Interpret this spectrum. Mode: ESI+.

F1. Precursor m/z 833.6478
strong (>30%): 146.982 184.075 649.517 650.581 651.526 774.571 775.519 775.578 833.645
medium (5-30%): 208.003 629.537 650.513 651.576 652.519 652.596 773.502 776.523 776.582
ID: Best ion formula, uncertain: C47H91N2NaO6P+. It comes off at 505 s.

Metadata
Species: Mus musculus
Acquired on: maXis 4G
Extract: methanol-water (7:3)
Treatment: glycocholic acid gavage
Material: ileum
Project: Bile acids gavage experiment
MassIVE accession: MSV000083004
